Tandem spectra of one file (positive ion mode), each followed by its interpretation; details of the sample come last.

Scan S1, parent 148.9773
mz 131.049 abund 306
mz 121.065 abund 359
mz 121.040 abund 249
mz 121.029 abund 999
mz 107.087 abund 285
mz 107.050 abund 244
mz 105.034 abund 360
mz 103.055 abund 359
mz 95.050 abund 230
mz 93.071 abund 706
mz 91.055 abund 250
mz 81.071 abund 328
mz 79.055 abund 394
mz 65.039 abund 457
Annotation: Formula: undetermined. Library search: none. Retention time: 2.0 min.

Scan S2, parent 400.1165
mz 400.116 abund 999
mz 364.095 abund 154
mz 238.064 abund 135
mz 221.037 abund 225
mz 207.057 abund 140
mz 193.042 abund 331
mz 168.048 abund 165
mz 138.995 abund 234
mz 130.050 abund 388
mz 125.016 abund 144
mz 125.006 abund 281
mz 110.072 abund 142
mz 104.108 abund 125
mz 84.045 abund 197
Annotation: Mass differences fit C6H10O5 to 238.064. Low-mass fragments fit 130.050 C5H8NO3+, 110.072 C5H8N3+, 104.108 C5H14NO+, 84.045 C4H6NO+. Often a marker: 110.072 (histidine immonium), 104.108 (choline), 84.045 (glutamate or glutamine fragment); isomers are possible. Formula: undetermined. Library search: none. Retention time: 2.0 min.

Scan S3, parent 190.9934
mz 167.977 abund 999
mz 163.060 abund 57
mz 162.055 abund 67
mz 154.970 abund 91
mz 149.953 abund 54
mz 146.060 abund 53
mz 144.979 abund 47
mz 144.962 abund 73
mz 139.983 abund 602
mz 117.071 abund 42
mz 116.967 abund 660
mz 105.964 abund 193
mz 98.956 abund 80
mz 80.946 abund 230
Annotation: Likely inorganic or metal-containing ion. (p = 0.80). Retention time: 2.0 min.

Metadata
Sample origin: Mus musculus
Mass spectrometer: Q Exactive Plus
Study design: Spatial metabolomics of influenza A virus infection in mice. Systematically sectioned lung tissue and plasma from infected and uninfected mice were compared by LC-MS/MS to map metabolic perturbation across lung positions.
Treatment: uninfected control
Latitude and longitude as deposited: 35.19 N, 97.44 W
Method: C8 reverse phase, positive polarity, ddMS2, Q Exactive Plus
Material: plasma
Health: healthy
Extract: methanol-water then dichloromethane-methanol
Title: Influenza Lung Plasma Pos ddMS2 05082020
